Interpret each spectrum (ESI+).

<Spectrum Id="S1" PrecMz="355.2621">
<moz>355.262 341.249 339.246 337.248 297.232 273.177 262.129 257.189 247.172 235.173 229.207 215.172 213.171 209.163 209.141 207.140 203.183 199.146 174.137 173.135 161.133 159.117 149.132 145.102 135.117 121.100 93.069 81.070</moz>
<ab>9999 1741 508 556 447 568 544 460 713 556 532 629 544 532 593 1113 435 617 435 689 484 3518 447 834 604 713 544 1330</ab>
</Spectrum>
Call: Tentative composition C24H35O2+. Retention time: 3.2 min.

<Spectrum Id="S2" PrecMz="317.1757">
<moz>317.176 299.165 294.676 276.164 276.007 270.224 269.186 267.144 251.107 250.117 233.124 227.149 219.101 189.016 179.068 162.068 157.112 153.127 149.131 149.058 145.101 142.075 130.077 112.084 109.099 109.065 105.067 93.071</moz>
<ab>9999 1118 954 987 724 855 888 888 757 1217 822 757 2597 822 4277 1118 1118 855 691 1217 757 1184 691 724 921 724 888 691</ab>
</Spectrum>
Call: C19H25O4+; most likely C19H24O4 as [M+H]+. No structure assigned. Retention time: 3.8 min.

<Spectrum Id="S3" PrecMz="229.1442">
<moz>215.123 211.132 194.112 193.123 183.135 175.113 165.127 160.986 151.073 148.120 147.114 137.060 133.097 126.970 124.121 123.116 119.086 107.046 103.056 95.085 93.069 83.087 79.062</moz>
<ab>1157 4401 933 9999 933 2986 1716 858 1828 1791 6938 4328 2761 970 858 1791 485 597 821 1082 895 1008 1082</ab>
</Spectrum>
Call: Ion formula C12H21O4+; adduct and structure open. This scan alone may not settle the call. Retention time: 3.4 min.

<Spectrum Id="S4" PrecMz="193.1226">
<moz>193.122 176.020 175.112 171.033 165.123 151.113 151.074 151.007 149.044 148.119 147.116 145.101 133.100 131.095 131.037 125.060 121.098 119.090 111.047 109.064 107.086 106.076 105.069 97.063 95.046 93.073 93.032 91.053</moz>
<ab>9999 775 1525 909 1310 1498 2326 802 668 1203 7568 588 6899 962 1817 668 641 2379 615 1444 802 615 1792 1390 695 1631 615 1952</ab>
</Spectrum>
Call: Ion formula C12H17O2+; adduct and structure open. Retention time: 3.5 min.

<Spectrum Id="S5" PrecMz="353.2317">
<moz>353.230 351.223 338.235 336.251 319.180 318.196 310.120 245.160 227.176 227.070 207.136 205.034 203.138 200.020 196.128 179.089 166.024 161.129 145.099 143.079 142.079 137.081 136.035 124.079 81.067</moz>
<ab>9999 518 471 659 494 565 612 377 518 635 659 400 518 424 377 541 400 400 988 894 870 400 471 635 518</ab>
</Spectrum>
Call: Tentative composition C20H33O5+. This scan alone may not settle the call. Retention time: 3.1 min.

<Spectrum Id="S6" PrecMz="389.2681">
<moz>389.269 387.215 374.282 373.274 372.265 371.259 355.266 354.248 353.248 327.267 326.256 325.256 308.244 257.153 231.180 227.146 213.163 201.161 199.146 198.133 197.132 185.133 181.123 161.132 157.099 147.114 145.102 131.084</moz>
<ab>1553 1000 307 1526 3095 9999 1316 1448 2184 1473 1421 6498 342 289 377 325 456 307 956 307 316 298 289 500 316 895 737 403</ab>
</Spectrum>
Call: Tentatively 3,12-Diketocholanic acid, CC(CCC(=O)O)C1CCC2C3CCC4CC(=O)CCC4(C)C3CC(=O)C12C or a related isomer (C24H36O4, [M+H]+). Retention time: 3.9 min.

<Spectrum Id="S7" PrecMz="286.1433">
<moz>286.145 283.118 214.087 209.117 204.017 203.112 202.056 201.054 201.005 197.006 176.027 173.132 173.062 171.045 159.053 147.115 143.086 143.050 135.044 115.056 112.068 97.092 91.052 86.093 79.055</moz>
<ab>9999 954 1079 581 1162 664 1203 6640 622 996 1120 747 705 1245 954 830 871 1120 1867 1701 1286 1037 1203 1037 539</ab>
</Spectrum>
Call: Tentatively Piperine, O=C(C=CC=Cc1ccc2c(c1)OCO2)N1CCCCC1 or a related isomer (C17H19NO3, [M+H]+). Retention time: 3.8 min.

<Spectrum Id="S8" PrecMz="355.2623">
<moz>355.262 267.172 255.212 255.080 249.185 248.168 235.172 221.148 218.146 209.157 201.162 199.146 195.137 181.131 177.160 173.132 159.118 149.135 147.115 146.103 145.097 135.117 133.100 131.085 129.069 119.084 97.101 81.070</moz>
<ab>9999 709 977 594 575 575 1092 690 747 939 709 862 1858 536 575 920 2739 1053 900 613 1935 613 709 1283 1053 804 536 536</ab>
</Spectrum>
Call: Ion formula C24H35O2+; adduct and structure open. This scan alone may not settle the call. Retention time: 3.2 min.

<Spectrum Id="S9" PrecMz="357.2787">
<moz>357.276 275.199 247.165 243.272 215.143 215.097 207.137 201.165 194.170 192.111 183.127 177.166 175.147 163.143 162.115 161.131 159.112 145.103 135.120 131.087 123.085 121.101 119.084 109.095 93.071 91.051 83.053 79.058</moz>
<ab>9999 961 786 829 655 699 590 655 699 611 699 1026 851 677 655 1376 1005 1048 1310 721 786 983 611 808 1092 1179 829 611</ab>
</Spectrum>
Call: Tentative composition C24H37O2+. Retention time: 3.9 min.

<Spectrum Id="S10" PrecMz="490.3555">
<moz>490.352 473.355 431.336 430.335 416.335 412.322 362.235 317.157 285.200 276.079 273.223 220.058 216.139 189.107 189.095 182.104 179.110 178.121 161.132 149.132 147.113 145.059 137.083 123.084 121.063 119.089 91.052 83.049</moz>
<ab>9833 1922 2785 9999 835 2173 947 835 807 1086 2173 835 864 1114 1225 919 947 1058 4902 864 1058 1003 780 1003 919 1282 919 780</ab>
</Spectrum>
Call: Ion formula C29H48NO5+; adduct and structure open. This scan alone may not settle the call. Retention time: 3.1 min.

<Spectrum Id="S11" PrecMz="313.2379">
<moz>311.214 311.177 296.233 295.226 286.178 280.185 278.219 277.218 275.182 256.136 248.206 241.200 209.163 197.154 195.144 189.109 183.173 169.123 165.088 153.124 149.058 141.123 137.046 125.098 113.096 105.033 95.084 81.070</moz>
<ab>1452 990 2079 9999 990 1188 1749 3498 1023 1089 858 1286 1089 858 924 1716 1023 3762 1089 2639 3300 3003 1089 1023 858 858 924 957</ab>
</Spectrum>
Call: C18H33O4+; most likely C18H32O4 as [M+H]+. No structure assigned. Retention time: 3.4 min.

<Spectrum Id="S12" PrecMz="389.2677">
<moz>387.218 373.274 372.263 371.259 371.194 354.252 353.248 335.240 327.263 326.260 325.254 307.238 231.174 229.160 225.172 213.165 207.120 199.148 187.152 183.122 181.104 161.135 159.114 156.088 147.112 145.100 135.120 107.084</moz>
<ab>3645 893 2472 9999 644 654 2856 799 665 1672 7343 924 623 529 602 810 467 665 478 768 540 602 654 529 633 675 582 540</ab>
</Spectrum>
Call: Tentatively 3,12-Diketocholanic acid, CC(CCC(=O)O)C1CCC2C3CCC4CC(=O)CCC4(C)C3CC(=O)C12C (C24H36O4, [M+H]+). Likely class: Steroids and steroid derivatives. Confidence 0.61. Retention time: 3.9 min.
Ranked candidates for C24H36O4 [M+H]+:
3,12-Diketocholanic acid, CC(CCC(=O)O)C1CCC2C3CCC4CC(=O)CCC4(C)C3CC(=O)C12C (0.61)
3,7-Diketocholanic acid, CC(CCC(=O)O)C1CCC2C3C(=O)CC4CC(=O)CCC4(C)C3CCC12C (0.04)
none of these (0.35)
Fragment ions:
145.100 C11H13+
199.148 C15H19+
229.160 C16H21O+
231.174 C16H23O+
325.254 C23H33O+ (CH2O2 + H2O lost)
326.260 C23H34O+•
353.248 C24H33O2+ (2 H2O lost)
371.259 C24H35O3+ (H2O lost)

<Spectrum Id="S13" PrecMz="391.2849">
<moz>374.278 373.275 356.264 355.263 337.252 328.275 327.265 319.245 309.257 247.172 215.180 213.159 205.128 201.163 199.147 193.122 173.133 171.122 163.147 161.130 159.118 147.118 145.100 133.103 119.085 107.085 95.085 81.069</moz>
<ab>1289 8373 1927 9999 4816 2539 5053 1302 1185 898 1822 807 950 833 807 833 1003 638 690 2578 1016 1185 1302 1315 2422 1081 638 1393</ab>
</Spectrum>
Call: C24H39O4+; most likely C24H38O4 as [M+H]+. No structure assigned. Confidence 0.82. Retention time: 3.7 min.
Ranked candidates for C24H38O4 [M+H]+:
12-Ketolithocholic acid, CC(CCC(=O)O)C1CCC2C3CCC4CC(O)CCC4(C)C3CC(=O)C12C (0.17)
3beta-Hydroxy-11-oxo-5beta-cholan-24-oic Acid, CC(CCC(=O)O)C1CCC2C3CCC4CC(O)CCC4(C)C3C(=O)CC12C (0.08)
CC(CCC(=O)O)C1CCC2C3CCC4CC(O)CCC4(C)C34OC4CC12C (0.04)
none of these (0.71)
Fragment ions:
81.069 C6H9+
95.085 C7H11+
107.085 C8H11+
119.085 C9H11+
159.118 C12H15+
173.133 C13H17+
193.122 C12H17O2+
199.147 C15H19+
201.163 C15H21+
215.180 C16H23+
309.257 C23H33+ (CH6O4 lost)
328.275 C23H36O+•
337.252 C24H33O+ (3 H2O lost)
355.263 C24H35O2+ (2 H2O lost)
373.275 C24H37O3+ (H2O lost)

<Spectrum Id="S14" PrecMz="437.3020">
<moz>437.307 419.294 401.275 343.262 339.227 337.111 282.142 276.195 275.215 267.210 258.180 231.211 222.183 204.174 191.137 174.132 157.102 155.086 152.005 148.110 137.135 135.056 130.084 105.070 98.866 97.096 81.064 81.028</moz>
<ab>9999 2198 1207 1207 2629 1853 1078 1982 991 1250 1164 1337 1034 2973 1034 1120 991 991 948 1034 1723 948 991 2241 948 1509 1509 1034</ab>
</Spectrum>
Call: Low-mass fragments fit 157.102 C12H13+, 155.086 C12H11+, 105.070 C8H9+. No formula scored well. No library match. Retention time: 3.5 min.

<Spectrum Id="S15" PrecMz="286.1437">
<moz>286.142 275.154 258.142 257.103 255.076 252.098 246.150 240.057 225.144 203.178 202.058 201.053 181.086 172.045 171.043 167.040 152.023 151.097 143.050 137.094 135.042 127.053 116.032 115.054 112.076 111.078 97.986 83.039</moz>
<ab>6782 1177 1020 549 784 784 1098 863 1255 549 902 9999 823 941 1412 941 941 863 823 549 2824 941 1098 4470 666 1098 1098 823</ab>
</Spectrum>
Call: Tentatively Piperine, O=C(C=CC=Cc1ccc2c(c1)OCO2)N1CCCCC1 (C17H19NO3, [M+H]+). Confidence 0.56. Retention time: 3.8 min.
Ranked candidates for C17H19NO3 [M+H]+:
Piperine, O=C(C=CC=Cc1ccc2c(c1)OCO2)N1CCCCC1 (0.56)
CC1CCCN1C(=O)C=CC=Cc1ccc2c(c1)OCO2 (0.03)
none of these (0.41)
Fragment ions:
97.986 C3NO3+
112.076 C6H10NO+
115.054 C9H7+
127.053 C10H7+
143.050 C10H7O+
181.086 C10H13O3+
201.053 C12H9O3+ (C5H11N lost)
286.142 C17H20NO3+ (precursor)

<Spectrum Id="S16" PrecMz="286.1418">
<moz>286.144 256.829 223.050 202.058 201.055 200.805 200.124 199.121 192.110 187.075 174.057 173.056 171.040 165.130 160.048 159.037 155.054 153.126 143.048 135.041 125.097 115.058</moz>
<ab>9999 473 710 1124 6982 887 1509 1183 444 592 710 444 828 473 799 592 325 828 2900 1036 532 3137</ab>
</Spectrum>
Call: Ion formula C17H20NO3+; adduct and structure open. This scan alone may not settle the call. Retention time: 3.8 min.

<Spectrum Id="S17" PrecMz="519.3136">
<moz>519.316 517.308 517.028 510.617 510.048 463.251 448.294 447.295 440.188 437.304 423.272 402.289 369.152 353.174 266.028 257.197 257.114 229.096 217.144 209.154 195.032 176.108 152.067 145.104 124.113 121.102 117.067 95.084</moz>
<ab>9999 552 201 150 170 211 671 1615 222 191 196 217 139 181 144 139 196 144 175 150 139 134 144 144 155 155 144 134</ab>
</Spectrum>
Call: Mass differences fit C4H8 to 463.251. Low-mass fragments fit 121.102 C9H13+. No formula scored well. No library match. Retention time: 3.3 min.

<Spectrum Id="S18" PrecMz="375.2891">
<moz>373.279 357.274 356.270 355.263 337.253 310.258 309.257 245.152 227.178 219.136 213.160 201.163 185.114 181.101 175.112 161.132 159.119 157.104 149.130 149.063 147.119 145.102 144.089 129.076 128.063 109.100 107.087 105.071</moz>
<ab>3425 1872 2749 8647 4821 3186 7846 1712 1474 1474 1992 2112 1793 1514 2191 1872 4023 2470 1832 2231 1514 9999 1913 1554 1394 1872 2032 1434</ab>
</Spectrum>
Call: Ion formula C24H39O3+; adduct and structure open. Retention time: 3.9 min.

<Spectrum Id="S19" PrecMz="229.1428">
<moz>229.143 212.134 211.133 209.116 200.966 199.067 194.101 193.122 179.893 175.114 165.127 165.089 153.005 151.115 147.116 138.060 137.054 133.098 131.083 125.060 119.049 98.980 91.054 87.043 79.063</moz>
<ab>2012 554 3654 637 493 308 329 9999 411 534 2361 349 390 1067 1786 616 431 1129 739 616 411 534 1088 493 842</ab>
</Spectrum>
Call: C12H21O4+; most likely C12H20O4 as [M+H]+. No structure assigned. Confidence 0.83. Retention time: 3.5 min.
Fragment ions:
87.043 C4H7O2+
91.054 C7H7+
119.049 C8H7O+
125.060 C7H9O2+
147.116 C11H15+ (CH6O4 lost)
165.127 C11H17O+ (CH2O2 + H2O lost)
193.122 C12H17O2+ (2 H2O lost)
211.133 C12H19O3+ (H2O lost)
229.143 C12H21O4+ (precursor)
